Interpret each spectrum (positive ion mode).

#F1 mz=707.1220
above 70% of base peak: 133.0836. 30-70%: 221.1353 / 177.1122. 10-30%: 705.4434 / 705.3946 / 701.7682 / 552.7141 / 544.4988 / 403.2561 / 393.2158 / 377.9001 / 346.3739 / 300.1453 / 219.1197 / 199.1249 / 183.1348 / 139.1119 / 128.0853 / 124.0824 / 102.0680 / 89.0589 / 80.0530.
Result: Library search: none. No formula scored well. Small ions: 139.1119 C9H15O+, 89.0589 C4H9O2+. Possible markers: 89.0589 (polyethylene glycol unit). Retention 4.6 min.

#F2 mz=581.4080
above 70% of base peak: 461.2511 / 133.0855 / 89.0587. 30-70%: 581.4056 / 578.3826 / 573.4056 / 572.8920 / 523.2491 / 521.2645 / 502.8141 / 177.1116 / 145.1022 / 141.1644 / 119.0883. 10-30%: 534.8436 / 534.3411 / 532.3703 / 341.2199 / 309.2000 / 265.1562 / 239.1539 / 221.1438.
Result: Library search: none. No formula scored well. Small ions: 141.1644 C10H21+, 89.0587 C4H9O2+. Possible markers: 89.0587 (polyethylene glycol unit). Retention 5.8 min.

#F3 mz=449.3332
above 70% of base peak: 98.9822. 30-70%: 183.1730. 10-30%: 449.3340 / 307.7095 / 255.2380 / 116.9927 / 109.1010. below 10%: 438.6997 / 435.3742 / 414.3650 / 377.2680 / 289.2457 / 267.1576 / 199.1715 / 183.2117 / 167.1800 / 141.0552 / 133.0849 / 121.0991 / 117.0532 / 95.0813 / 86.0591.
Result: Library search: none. No formula scored well. Small ions: 167.1800 C12H23+, 141.0552 C7H9O3+, 109.1010 C8H13+, 86.0591 C4H8NO+. Retention 7.5 min.

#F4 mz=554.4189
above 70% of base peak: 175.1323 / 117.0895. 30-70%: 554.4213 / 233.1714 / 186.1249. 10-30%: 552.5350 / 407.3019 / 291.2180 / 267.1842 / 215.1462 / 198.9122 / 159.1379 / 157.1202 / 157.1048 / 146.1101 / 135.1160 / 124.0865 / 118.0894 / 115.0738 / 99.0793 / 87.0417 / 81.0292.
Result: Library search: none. No formula scored well. Small ions: 159.1379 C9H19O2+, 135.1160 C10H15+. Retention 9.0 min.

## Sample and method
Source: Homo sapiens
Acquired on: maXis
Study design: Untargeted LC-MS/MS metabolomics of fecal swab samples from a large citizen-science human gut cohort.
Clinical group: unhealthy (not otherwise specified)
Material: feces
Extract: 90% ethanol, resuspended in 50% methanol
Data set: AmericanGut3K dataset
